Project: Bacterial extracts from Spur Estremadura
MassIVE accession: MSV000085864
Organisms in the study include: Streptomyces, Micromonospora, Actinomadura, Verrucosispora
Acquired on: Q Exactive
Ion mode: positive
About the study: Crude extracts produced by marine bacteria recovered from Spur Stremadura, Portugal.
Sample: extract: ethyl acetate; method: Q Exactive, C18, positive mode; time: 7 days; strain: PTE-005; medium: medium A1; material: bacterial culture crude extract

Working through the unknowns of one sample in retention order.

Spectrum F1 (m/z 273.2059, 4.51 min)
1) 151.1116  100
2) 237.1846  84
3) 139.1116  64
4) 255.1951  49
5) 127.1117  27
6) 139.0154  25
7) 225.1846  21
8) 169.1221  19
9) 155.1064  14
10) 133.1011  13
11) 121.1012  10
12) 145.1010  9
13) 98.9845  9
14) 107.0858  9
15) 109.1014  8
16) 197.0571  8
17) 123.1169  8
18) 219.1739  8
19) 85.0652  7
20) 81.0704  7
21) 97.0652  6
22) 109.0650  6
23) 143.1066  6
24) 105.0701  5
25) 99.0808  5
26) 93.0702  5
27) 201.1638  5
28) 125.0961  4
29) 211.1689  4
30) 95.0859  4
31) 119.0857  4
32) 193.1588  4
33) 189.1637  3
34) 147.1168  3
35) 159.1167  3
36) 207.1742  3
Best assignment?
Ion C15H29O4+, likely [M+H]+ of C15H28O4; structure open. Confidence 0.85.
Peak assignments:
- 81.0704 = C6H9+
- 85.0652 = C5H9O+
- 93.0702 = C7H9+
- 97.0652 = C6H9O+
- 99.0808 = C6H11O+
- 105.0701 = C8H9+
- 107.0858 = C8H11+
- 109.0650 = C7H9O+
- 109.1014 = C8H13+
- 121.1012 = C9H13+
- 123.1169 = C9H15+
- 125.0961 = C8H13O+
- 127.1117 = C8H15O+
- 133.1011 = C10H13+
- 139.1116 = C9H15O+
- 143.1066 = C8H15O2+
- 145.1010 = C11H13+
- 155.1064 = C9H15O2+
- 169.1221 = C10H17O2+
- 201.1638 = C15H21+ loss of H8O4
- 219.1739 = C15H23O+ loss of 3 H2O
- 225.1846 = C14H25O2+ loss of CH4O2
- 237.1846 = C15H25O2+ loss of 2 H2O
- 255.1951 = C15H27O3+ loss of H2O

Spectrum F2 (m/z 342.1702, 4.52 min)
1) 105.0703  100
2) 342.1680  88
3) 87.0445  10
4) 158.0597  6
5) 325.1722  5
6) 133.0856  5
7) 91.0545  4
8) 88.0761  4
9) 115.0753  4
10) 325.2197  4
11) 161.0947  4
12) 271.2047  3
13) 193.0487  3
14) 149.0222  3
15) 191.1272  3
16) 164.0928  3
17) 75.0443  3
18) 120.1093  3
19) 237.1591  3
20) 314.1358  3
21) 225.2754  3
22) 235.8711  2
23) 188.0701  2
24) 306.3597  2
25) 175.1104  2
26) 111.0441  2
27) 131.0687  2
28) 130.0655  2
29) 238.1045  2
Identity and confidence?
Candidate ion formulas, none certain: C20H24NO4+ (54% of fragment height). Assuming C20H24NO4+: fragment formulas: 158.0597 C10H8NO+, 115.0753 C6H11O2+, 105.0703 C8H9+, 91.0545 C7H7+, 88.0761 C4H10NO+, 87.0445 C4H7O2+.

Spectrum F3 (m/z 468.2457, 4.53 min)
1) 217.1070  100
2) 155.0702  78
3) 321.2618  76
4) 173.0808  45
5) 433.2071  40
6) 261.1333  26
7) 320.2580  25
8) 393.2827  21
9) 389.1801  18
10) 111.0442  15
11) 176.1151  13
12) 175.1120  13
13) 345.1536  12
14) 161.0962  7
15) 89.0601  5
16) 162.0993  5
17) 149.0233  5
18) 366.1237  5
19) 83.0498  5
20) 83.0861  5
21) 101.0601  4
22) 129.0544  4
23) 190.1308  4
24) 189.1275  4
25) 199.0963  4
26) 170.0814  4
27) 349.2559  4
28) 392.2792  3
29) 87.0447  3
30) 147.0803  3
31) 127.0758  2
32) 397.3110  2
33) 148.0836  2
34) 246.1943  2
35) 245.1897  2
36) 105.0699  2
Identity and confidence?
Low-mass fragments fit 155.0702 C8H11O3+, 111.0442 C6H7O2+, 89.0601 C4H9O2+.

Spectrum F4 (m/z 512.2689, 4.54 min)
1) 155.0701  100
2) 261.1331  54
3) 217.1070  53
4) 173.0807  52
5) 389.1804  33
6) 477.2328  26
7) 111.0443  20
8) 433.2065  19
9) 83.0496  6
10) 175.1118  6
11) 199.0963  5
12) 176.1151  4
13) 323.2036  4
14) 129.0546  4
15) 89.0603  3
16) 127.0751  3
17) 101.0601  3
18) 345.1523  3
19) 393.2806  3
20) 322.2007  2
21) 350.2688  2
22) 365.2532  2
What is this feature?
Best ion formula, uncertain: C22H42NO12+. Confidence 0.55.
Peak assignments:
- 83.0496 = C5H7O+
- 111.0443 = C6H7O2+
- 155.0701 = C8H11O3+
- 173.0807 = C8H13O4+
- 175.1118 = C12H15O+
- 199.0963 = C10H15O4+
- 217.1070 = C10H17O5+
- 261.1331 = C12H21O6+
- 433.2065 = C20H33O10+ loss of C2H9NO2
- 477.2328 = C22H37O11+ loss of H2O + NH3
Chance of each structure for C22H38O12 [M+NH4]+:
- O=C(CCCCC(=O)OCCOC(=O)CCCCC(=O)OCCOCCO)OCCOCCO (in silico): 15%
- other: 85%

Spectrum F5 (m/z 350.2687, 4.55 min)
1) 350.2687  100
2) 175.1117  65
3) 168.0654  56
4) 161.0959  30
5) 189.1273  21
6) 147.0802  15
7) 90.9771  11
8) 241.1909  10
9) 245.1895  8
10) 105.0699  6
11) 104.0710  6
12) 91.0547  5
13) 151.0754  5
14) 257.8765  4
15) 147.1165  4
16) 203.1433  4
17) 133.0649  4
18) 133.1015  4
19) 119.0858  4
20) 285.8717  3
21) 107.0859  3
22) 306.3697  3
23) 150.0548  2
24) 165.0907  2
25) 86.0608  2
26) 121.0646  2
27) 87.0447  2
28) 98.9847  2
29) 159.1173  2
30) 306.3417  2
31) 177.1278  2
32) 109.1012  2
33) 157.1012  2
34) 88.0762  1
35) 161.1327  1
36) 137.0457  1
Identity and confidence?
Best ion formula, uncertain: C21H36NO3+. Confidence 0.77.
Peak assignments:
- 91.0547 = C7H7+
- 104.0710 = C4H10NO2+
- 105.0699 = C8H9+
- 119.0858 = C9H11+
- 133.0649 = C9H9O+
- 133.1015 = C10H13+
- 147.0802 = C10H11O+
- 147.1165 = C11H15+
- 151.0754 = C9H11O2+
- 161.0959 = C11H13O+
- 168.0654 = C8H10NO3+
- 175.1117 = C12H15O+
- 189.1273 = C13H17O+
- 203.1433 = C14H19O+
- 245.1895 = C17H25O+
- 350.2687 = C21H36NO3+ (precursor)

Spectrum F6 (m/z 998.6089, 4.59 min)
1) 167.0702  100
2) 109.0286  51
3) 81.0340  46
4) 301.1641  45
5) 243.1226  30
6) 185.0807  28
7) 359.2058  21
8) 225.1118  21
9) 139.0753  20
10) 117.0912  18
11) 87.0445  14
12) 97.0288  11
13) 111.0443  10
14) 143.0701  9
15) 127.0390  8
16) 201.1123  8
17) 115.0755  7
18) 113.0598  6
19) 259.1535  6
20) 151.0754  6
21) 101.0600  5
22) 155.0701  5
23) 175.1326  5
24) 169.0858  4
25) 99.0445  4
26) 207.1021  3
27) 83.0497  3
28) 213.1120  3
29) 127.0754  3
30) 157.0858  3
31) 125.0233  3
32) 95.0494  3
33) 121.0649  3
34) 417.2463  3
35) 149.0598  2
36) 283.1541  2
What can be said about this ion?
Low-mass fragments fit 143.0701 C7H11O3+, 127.0390 C6H7O3+, 117.0912 C6H13O2+, 115.0755 C6H11O2+, 113.0598 C6H9O2+, 111.0443 C6H7O2+, 109.0286 C6H5O2+, 101.0600 C5H9O2+, 97.0288 C5H5O2+, 87.0445 C4H7O2+, 81.0340 C5H5O+.

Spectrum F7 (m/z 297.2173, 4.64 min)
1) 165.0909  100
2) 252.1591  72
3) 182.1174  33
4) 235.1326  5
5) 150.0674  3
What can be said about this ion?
Tentatively N-[2-(3,4-dimethoxyphenyl)ethyl]hexanamide, CCCCCC(=O)NCCc1ccc(OC)c(OC)c1 or a related isomer (C16H25NO3, [M+NH4]+). Likely class: Benzene and substituted derivatives. Confidence 0.51.
Peak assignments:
- 165.0909 = C10H13O2+
- 182.1174 = C10H16NO2+
- 252.1591 = C14H22NO3+ loss of C2H7N
Chance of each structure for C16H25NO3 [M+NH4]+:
- N-[2-(3,4-dimethoxyphenyl)ethyl]hexanamide, CCCCCC(=O)NCCc1ccc(OC)c(OC)c1: 41%
- N-[2-(3,4-dimethoxyphenyl)ethyl]-4-methylpentanamide, COc1ccc(CCNC(=O)CCC(C)C)cc1OC: 5%
- other: 54%

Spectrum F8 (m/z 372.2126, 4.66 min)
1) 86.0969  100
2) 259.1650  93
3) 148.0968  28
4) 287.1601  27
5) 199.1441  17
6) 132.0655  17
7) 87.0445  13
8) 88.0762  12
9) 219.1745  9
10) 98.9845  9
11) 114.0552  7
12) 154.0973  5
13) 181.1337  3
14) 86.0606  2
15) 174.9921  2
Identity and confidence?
Best ion formula, uncertain: C17H30N3O6+. Confidence 0.58.
Peak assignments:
- 86.0969 = C5H12N+
- 87.0445 = C4H7O2+
- 88.0762 = C4H10NO+
- 114.0552 = C5H8NO2+
- 132.0655 = C5H10NO3+
- 148.0968 = C6H14NO3+
- 154.0973 = C7H12N3O+
- 199.1441 = C10H19N2O2+
- 219.1745 = C15H23O+
- 259.1650 = C12H23N2O4+
- 287.1601 = C13H23N2O5+ loss of C4H7NO

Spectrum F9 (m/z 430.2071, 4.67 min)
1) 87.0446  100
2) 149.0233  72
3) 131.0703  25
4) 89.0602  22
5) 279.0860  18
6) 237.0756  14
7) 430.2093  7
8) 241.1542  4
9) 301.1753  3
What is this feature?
Ion C20H32NO9+, likely [M+NH4]+ of C20H28O9; structure open. Likely class: Benzene and substituted derivatives. Confidence 0.86.
Peak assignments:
- 87.0446 = C4H7O2+
- 89.0602 = C4H9O2+
- 131.0703 = C6H11O3+
- 149.0233 = C8H5O3+
- 237.0756 = C12H13O5+
- 430.2093 = C20H32NO9+ (precursor)

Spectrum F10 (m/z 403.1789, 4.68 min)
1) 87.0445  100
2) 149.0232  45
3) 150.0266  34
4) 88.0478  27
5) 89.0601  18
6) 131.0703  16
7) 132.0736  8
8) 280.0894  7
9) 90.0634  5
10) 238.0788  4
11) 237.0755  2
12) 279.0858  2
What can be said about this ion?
Low-mass fragments fit 131.0703 C6H11O3+, 89.0601 C4H9O2+, 87.0445 C4H7O2+. Possible markers: 89.0601 (polyethylene glycol unit).

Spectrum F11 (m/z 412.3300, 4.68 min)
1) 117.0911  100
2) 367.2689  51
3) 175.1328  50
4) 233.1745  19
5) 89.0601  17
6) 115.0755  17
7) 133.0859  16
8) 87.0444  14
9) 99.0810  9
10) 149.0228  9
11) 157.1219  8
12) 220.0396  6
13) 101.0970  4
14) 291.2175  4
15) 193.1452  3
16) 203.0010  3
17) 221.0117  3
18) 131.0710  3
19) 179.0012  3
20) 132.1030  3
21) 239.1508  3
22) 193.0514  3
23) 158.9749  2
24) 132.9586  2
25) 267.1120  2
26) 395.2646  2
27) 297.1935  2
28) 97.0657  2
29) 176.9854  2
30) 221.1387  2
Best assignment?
Low-mass fragments fit 133.0859 C6H13O3+, 117.0911 C6H13O2+, 115.0755 C6H11O2+, 99.0810 C6H11O+, 89.0601 C4H9O2+, 87.0444 C4H7O2+. Possible markers: 133.0859 (polyethylene glycol unit), 89.0601 (polyethylene glycol unit).

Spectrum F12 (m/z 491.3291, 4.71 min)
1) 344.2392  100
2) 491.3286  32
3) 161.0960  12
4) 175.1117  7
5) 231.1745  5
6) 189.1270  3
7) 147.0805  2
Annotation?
Candidate ion formulas, none certain: C28H47N2O3S+ (100% of fragment height).

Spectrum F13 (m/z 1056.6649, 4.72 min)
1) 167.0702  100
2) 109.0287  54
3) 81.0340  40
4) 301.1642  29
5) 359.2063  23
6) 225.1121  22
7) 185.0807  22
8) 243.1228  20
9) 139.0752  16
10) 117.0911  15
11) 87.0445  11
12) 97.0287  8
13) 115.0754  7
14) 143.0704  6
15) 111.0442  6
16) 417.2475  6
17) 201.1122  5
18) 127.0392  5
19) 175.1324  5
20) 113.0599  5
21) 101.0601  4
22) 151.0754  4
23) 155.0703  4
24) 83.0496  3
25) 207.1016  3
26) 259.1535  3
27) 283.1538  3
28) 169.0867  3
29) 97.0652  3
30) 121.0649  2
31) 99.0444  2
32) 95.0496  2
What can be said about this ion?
Low-mass fragments fit 143.0704 C7H11O3+, 127.0392 C6H7O3+, 117.0911 C6H13O2+, 115.0754 C6H11O2+, 111.0442 C6H7O2+, 109.0287 C6H5O2+, 97.0287 C5H5O2+, 87.0445 C4H7O2+, 81.0340 C5H5O+.

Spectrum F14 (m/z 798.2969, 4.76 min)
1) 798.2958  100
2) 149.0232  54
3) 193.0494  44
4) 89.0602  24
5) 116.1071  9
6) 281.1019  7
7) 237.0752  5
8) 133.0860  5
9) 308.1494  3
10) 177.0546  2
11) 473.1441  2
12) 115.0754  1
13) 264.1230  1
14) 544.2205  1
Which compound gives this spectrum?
Low-mass fragments fit 133.0860 C6H13O3+, 116.1071 C6H14NO+, 89.0602 C4H9O2+. Possible markers: 89.0602 (polyethylene glycol unit).

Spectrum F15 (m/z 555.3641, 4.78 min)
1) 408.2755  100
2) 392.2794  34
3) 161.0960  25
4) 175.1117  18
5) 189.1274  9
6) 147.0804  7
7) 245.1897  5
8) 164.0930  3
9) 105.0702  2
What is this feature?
Candidate ion formulas, none certain: C29H51N2O8+ (94% of fragment height). Assuming C29H51N2O8+: fragments: 408.2755 C23H38NO5+, 392.2794 C23H38NO4+, 245.1897 C17H25O+, 189.1274 C13H17O+, 175.1117 C12H15O+, 161.0960 C11H13O+, 147.0804 C10H11O+.

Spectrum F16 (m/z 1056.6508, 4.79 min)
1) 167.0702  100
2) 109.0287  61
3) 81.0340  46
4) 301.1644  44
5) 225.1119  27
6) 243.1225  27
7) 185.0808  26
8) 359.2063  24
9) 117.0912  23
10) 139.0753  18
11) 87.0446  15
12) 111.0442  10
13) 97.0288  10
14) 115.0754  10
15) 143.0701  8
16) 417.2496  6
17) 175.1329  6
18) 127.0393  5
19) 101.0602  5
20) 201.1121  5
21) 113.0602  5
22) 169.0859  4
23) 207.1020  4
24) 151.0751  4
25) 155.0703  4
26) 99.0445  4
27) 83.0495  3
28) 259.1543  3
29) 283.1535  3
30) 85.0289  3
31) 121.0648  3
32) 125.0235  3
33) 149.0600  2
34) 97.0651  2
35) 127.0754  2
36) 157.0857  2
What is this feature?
Low-mass fragments fit 143.0701 C7H11O3+, 127.0393 C6H7O3+, 117.0912 C6H13O2+, 115.0754 C6H11O2+, 111.0442 C6H7O2+, 109.0287 C6H5O2+, 101.0602 C5H9O2+, 97.0288 C5H5O2+, 87.0446 C4H7O2+, 81.0340 C5H5O+.
